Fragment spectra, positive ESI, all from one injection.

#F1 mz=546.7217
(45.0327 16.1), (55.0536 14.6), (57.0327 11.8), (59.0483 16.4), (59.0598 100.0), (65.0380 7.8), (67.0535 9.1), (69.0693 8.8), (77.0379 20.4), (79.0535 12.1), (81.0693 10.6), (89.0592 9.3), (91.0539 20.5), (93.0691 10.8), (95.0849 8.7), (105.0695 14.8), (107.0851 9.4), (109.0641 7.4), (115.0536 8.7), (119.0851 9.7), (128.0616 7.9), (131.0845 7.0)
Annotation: Low-mass fragments fit 105.0695 C8H9+, 91.0539 C7H7+. It comes off at 549 s.

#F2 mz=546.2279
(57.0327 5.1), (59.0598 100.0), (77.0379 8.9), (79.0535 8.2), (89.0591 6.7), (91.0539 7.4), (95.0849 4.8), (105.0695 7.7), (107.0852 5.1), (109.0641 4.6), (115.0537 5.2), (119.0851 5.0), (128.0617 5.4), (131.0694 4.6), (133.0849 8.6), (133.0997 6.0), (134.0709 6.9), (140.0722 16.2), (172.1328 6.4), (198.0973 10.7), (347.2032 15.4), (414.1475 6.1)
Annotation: Low-mass fragments fit 107.0852 C8H11+, 91.0539 C7H7+. It comes off at 546 s.

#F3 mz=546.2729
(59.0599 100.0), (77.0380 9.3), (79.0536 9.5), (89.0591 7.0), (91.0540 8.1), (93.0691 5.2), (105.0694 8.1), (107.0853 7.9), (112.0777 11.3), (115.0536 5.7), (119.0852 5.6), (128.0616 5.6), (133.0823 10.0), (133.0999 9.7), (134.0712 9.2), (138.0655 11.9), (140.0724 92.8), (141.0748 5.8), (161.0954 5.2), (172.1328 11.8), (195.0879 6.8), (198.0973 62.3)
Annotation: Low-mass fragments fit 134.0712 C7H8N3+, 119.0852 C9H11+, 107.0853 C8H11+, 91.0540 C7H7+. It comes off at 542 s.

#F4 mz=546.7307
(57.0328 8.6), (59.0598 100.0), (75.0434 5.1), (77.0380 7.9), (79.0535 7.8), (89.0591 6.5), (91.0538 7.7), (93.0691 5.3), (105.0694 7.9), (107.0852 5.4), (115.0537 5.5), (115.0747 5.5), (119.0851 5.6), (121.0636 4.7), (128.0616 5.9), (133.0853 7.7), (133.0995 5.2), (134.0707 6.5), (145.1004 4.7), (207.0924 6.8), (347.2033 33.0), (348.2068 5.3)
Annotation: Low-mass fragments fit 107.0852 C8H11+, 91.0538 C7H7+. It comes off at 549 s.

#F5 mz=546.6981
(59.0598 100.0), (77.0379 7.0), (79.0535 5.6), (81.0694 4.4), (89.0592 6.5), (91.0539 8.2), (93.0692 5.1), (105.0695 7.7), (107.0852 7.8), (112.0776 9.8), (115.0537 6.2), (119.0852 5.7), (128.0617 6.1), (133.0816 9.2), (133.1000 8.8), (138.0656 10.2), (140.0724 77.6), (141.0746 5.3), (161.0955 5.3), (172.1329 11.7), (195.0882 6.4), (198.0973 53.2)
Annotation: Low-mass fragments fit 172.1329 C9H18NO2+, 119.0852 C9H11+, 107.0852 C8H11+, 105.0695 C8H9+, 91.0539 C7H7+. It comes off at 544 s.

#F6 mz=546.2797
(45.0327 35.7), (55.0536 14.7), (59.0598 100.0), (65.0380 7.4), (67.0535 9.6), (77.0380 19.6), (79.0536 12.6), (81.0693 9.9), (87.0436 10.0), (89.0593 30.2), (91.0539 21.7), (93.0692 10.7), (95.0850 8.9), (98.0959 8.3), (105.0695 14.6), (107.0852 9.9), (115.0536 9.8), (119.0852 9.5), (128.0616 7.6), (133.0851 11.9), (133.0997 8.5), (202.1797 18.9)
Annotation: Low-mass fragments fit 119.0852 C9H11+, 107.0852 C8H11+, 105.0695 C8H9+, 91.0539 C7H7+. It comes off at 538 s.

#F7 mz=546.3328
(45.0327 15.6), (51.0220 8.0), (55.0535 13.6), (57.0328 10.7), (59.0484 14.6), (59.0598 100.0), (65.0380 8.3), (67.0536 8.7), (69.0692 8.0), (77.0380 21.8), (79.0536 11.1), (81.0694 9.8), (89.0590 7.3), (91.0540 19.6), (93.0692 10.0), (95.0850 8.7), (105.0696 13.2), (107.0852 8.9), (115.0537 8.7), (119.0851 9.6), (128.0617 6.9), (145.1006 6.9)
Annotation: Low-mass fragments fit 107.0852 C8H11+, 105.0696 C8H9+, 91.0540 C7H7+. It comes off at 548 s.

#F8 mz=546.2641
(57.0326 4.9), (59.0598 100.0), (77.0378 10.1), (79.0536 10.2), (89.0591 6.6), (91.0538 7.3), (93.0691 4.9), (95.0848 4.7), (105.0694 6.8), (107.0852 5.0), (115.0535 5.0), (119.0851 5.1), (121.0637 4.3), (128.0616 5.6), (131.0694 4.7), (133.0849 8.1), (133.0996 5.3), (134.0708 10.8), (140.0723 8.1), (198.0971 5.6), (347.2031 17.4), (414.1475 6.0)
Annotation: Low-mass fragments fit 107.0852 C8H11+, 91.0538 C7H7+. It comes off at 547 s.

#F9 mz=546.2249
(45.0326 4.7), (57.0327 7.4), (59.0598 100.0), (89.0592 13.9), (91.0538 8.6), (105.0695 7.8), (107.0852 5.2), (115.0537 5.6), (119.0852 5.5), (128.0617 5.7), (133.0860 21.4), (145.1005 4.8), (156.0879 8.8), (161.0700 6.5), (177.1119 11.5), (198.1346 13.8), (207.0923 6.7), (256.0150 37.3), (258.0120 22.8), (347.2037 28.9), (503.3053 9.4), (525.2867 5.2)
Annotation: Low-mass fragments fit 119.0852 C9H11+, 107.0852 C8H11+, 105.0695 C8H9+, 91.0538 C7H7+. It comes off at 556 s.

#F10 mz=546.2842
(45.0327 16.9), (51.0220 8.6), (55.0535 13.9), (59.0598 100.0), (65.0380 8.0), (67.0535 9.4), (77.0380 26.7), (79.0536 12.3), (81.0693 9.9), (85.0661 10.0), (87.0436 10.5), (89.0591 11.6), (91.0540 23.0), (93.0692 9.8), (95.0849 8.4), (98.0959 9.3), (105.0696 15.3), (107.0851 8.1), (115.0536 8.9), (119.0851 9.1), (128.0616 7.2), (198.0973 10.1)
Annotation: Low-mass fragments fit 105.0696 C8H9+, 91.0540 C7H7+. It comes off at 542 s.

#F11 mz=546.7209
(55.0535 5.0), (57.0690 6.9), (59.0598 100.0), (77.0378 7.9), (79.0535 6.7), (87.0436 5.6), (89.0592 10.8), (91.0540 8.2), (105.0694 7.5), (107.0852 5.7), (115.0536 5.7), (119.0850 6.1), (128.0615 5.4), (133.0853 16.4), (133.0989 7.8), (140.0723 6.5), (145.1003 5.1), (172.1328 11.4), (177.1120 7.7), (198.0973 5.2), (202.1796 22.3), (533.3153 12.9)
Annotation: Low-mass fragments fit 107.0852 C8H11+, 91.0540 C7H7+. It comes off at 539 s.

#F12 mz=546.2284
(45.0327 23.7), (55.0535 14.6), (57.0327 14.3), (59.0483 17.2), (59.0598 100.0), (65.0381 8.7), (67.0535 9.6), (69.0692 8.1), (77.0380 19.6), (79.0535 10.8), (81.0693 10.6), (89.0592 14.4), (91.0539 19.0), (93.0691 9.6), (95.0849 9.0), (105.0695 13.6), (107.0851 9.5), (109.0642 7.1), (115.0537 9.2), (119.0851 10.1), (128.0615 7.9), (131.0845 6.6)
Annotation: Low-mass fragments fit 105.0695 C8H9+, 91.0539 C7H7+. It comes off at 550 s.

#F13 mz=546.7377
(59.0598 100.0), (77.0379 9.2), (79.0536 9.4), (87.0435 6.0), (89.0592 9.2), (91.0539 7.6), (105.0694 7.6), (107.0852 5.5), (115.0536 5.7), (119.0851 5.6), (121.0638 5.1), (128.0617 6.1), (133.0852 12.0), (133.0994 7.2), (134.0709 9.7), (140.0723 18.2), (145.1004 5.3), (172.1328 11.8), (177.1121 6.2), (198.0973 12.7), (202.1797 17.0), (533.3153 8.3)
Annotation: Low-mass fragments fit 172.1328 C9H18NO2+, 134.0709 C7H8N3+, 107.0852 C8H11+, 91.0539 C7H7+. It comes off at 540 s.

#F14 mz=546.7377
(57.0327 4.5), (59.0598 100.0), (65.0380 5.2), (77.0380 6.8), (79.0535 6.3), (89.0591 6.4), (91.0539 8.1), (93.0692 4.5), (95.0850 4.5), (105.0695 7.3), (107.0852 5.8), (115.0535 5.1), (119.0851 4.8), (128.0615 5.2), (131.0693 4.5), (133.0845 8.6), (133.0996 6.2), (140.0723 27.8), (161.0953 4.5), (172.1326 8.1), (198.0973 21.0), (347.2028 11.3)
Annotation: Low-mass fragments fit 107.0852 C8H11+, 91.0539 C7H7+. It comes off at 545 s.

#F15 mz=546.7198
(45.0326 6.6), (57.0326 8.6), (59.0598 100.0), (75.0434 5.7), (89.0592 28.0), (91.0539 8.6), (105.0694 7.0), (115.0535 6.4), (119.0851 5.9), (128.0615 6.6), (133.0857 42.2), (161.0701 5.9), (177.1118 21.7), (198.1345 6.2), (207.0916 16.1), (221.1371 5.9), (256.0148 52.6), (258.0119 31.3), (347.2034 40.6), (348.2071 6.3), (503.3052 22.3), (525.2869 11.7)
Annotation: Low-mass fragments fit 91.0539 C7H7+. It comes off at 555 s.

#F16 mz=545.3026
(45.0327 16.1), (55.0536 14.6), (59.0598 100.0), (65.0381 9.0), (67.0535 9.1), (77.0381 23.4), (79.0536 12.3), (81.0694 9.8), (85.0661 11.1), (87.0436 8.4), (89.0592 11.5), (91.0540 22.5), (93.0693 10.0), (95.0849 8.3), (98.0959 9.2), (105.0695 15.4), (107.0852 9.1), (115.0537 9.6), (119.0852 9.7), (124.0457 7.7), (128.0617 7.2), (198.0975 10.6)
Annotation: Low-mass fragments fit 119.0852 C9H11+, 107.0852 C8H11+, 105.0695 C8H9+, 91.0540 C7H7+. It comes off at 543 s.

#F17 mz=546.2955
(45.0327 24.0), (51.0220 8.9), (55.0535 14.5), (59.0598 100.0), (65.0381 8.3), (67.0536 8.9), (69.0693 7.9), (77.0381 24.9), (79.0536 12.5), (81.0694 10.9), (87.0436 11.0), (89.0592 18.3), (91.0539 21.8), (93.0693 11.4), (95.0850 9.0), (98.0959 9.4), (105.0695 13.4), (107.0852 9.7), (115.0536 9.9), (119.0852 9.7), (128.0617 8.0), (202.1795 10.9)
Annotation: Low-mass fragments fit 119.0852 C9H11+, 107.0852 C8H11+, 91.0539 C7H7+. It comes off at 540 s.

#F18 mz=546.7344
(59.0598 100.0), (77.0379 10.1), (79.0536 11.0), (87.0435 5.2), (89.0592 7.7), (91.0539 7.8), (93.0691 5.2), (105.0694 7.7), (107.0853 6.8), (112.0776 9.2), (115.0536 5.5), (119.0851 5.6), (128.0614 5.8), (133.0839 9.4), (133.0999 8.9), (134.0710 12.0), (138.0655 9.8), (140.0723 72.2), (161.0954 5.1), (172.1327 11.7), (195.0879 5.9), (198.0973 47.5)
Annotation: Low-mass fragments fit 134.0710 C7H8N3+, 107.0853 C8H11+, 91.0539 C7H7+. It comes off at 541 s.

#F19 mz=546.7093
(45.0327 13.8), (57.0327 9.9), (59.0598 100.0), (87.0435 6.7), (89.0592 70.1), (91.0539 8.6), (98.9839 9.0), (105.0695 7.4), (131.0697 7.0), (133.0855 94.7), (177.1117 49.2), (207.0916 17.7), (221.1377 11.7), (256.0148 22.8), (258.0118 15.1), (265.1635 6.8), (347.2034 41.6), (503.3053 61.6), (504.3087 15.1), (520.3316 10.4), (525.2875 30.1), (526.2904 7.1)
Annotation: Low-mass fragments fit 91.0539 C7H7+. It comes off at 553 s.

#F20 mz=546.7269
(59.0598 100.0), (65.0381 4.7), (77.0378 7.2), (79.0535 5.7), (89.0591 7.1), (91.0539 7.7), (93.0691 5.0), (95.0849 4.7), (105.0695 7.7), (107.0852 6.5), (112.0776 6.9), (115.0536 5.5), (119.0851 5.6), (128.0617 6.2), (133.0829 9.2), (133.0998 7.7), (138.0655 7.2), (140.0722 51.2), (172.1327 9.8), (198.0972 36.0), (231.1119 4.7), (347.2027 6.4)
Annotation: Low-mass fragments fit 107.0852 C8H11+, 91.0539 C7H7+. It comes off at 544 s.

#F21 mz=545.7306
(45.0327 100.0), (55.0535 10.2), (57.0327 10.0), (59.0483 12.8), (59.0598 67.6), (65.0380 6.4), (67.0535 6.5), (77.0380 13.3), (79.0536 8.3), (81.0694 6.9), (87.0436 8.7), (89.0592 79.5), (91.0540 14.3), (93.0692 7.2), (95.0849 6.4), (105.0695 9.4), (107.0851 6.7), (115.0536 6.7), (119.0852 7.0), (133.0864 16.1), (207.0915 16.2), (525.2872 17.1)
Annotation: Low-mass fragments fit 119.0852 C9H11+, 107.0851 C8H11+, 105.0695 C8H9+, 91.0540 C7H7+, 87.0436 C4H7O2+. It comes off at 553 s.

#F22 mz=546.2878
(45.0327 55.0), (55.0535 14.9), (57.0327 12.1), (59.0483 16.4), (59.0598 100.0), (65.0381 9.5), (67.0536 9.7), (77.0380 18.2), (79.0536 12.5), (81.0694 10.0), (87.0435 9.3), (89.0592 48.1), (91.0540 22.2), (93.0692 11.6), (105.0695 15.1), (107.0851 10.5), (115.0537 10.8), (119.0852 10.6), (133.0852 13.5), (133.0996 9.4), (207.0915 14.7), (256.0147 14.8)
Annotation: Low-mass fragments fit 119.0852 C9H11+, 105.0695 C8H9+, 91.0540 C7H7+. It comes off at 555 s.

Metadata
Source given for the study: Water
Preparation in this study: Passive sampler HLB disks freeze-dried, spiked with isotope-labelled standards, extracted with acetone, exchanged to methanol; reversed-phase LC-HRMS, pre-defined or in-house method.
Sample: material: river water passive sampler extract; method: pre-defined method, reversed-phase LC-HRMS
